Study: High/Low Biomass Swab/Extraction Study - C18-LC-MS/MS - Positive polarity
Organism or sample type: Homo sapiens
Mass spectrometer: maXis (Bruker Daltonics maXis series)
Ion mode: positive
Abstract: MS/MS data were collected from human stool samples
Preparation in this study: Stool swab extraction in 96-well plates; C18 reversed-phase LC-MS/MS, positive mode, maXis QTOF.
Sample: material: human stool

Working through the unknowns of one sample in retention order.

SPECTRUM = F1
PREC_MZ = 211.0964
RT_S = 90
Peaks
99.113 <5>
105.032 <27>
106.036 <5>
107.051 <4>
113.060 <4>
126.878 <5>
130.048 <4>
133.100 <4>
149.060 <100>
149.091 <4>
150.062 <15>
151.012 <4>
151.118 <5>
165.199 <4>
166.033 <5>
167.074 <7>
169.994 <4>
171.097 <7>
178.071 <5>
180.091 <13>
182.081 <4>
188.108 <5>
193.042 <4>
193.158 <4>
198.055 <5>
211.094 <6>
Likely formula C11H14O4 ([M+H]+, ion C11H15O4+). Confidence 0.79.
Structure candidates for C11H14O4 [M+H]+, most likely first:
0.20 2-(2-Hydroxyethoxy)ethyl benzoate, O=C(OCCOCCO)c1ccccc1
0.80 other
Fragment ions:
105.032: C7H5O+
113.060: C6H9O2+ (C5H6O2 lost)
149.060: C9H9O2+ (C2H6O2 lost)

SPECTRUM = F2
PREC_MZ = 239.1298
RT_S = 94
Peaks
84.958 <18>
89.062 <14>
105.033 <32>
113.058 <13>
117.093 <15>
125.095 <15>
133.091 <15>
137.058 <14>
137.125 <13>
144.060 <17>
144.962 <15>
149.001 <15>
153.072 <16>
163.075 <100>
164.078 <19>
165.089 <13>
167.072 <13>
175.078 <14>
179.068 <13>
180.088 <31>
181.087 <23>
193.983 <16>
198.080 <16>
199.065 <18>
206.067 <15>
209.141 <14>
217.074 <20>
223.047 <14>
Tentative composition C13H19O4+. A better scan would help confirm this. Much of the strong signal is not assigned to this ion.

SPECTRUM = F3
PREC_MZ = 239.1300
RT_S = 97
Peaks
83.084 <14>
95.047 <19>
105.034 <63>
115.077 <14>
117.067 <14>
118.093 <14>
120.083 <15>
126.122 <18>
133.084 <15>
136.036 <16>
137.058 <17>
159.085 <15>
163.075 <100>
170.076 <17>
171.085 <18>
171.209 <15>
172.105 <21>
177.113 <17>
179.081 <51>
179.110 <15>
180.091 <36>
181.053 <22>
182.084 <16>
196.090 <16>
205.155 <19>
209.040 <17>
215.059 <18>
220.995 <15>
Fragments with one fitting formula: 115.077 C6H11O2+, 83.084 C6H11+. Formula: undetermined. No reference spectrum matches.

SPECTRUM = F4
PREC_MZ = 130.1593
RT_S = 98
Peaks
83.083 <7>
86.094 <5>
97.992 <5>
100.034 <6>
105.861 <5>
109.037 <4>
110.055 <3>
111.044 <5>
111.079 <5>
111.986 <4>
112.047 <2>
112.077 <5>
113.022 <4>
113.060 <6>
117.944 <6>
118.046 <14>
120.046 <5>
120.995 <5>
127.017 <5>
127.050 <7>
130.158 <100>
Tentative composition C8H20N+.

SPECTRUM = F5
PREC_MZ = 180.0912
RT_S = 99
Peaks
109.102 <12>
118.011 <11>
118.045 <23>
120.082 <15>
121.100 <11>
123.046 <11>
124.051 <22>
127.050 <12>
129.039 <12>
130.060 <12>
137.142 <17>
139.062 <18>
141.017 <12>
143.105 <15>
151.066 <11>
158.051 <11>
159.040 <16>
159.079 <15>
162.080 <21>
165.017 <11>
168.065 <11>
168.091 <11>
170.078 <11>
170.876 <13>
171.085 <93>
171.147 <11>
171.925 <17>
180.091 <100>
Losses from the precursor: H2O to 162.080. Fragments with one fitting formula: 120.082 C8H10N+. Formula: undetermined. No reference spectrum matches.

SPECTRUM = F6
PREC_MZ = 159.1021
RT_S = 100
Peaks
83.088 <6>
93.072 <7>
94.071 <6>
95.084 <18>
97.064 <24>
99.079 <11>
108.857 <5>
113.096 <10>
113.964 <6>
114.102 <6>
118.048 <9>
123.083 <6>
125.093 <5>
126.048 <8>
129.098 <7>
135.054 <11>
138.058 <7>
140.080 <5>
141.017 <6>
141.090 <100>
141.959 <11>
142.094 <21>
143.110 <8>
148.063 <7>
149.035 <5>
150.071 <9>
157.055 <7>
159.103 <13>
Likely formula C8H14O3 ([M+H]+, ion C8H15O3+). Confidence 0.79.
Fragment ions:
95.084: C7H11+ (CH2O2 + H2O lost)
97.064: C6H9O+ (C2H6O2 lost)
99.079: C6H11O+ (C2H4O2 lost)
113.096: C7H13O+ (CH2O2 lost)
141.090: C8H13O2+ (H2O lost)
159.103: C8H15O3+ (precursor)

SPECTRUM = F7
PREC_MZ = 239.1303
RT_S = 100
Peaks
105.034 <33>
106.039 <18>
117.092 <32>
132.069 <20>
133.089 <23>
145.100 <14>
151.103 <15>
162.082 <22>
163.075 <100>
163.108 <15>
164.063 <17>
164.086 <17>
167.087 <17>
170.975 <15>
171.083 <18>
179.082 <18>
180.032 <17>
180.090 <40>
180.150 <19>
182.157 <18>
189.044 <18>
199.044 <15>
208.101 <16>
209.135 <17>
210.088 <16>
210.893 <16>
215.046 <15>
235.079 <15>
Tentative composition C13H19O4+. A better scan would help confirm this. Much of the strong signal is not assigned to this ion.

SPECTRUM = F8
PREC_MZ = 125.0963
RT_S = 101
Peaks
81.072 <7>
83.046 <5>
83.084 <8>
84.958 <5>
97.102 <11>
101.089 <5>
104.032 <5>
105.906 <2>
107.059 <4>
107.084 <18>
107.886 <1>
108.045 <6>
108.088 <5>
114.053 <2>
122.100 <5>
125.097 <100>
Likely formula C8H12O ([M+H]+, ion C8H13O+).

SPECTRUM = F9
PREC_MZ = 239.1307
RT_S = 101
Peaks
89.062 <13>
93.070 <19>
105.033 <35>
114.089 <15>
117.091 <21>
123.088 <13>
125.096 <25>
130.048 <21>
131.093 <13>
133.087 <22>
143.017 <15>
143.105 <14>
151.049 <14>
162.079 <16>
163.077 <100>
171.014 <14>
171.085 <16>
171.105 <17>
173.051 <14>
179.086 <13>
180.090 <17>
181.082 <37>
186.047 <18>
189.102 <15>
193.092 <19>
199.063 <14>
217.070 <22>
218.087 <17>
Tentative composition C13H19O4+. A better scan would help confirm this. Much of the strong signal is not assigned to this ion.

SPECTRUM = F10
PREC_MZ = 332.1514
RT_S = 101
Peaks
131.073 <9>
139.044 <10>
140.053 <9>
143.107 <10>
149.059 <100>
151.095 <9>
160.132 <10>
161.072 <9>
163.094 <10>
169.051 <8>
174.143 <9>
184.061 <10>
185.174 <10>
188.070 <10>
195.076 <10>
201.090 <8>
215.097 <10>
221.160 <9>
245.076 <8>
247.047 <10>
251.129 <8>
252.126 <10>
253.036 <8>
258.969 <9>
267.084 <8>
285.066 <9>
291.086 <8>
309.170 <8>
Tentative composition C18H22NO5+. A better scan would help confirm this. Confidence 0.83.
Structure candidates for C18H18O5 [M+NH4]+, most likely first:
0.11 Diethylene glycol dibenzoate, O=C(OCCOCCOC(=O)c1ccccc1)c1ccccc1
0.89 other
Fragment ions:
143.107: C8H15O2+
149.059: C9H9O2+
151.095: C6H15O4+
184.061: C8H10NO4+
188.070: C11H10NO2+
201.090: C13H13O2+
251.129: C14H19O4+ (C4H3NO lost)

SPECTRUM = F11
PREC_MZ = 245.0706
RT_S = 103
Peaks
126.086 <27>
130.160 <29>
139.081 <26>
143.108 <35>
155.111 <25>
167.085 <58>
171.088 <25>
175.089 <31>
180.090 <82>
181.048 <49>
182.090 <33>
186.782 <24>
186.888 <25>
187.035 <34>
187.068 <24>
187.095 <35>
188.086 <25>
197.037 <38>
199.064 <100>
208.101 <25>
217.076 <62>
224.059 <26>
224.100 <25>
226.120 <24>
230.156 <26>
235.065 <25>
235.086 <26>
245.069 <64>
Losses from the precursor: CO to 217.076, CH2O2 to 199.064. Formula: undetermined. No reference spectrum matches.

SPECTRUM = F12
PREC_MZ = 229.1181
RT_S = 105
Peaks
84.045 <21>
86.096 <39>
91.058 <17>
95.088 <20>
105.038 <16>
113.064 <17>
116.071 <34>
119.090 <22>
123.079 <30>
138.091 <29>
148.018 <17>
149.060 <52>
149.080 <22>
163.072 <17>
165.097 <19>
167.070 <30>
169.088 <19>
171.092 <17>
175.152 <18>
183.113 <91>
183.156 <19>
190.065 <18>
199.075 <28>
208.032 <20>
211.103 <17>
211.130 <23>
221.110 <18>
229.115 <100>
Losses from the precursor: CH2O2 to 183.113. Fragments with one fitting formula: 116.071 C5H10NO2+, 86.096 C5H12N+, 84.045 C4H6NO+. Formula: undetermined. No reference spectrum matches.

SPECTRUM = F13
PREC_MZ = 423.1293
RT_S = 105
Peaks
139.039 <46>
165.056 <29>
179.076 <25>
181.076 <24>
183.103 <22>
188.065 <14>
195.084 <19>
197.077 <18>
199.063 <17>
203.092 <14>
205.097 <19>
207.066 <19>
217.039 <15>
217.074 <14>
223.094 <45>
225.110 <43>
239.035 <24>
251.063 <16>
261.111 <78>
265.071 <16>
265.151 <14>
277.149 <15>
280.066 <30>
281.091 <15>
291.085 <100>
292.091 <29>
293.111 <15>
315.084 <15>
The ion is C20H23O10+. A better scan would help confirm this.

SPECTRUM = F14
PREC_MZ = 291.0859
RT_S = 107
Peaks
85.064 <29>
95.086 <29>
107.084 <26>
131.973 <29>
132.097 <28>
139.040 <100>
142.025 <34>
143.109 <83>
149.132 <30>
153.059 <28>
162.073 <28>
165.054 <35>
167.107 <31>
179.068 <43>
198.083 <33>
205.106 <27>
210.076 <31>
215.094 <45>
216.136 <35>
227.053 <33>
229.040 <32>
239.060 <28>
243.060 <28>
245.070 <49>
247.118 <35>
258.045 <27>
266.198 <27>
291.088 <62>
Tentative composition C15H15O6+. A better scan would help confirm this. Much of the strong signal is not assigned to this ion.

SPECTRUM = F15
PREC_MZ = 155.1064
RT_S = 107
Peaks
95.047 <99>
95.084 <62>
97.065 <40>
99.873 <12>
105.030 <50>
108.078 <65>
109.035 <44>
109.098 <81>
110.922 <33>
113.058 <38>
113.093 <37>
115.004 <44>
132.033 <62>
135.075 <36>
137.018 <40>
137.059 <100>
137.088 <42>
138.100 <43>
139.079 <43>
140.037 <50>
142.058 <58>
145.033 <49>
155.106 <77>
Tentative composition C9H15O2+. Much of the strong signal is not assigned to this ion.

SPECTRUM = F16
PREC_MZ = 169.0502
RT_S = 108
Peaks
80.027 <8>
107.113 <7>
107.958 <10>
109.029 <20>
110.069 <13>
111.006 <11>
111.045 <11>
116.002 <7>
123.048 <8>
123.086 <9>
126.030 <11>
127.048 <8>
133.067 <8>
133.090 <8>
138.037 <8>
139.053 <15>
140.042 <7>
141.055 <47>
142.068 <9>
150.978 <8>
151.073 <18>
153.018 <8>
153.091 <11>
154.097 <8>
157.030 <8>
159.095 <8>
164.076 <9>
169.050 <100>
The ion is C8H9O4+.

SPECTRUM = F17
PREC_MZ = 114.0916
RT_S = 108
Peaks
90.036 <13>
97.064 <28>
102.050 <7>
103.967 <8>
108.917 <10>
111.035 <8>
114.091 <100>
The ion is C6H12NO+.

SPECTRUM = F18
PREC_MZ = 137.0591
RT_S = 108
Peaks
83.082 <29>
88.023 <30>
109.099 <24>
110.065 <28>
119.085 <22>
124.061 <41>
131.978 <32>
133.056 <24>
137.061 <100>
Tentative composition C8H9O2+. A better scan would help confirm this.

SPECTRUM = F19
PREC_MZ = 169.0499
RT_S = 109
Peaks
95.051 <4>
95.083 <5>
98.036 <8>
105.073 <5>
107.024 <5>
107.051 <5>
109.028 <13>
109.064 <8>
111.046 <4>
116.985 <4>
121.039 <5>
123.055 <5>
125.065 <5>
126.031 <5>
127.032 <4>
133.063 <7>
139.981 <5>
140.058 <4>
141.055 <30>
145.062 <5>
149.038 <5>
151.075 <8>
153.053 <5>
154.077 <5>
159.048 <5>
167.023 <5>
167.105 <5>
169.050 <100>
The ion is C8H9O4+.
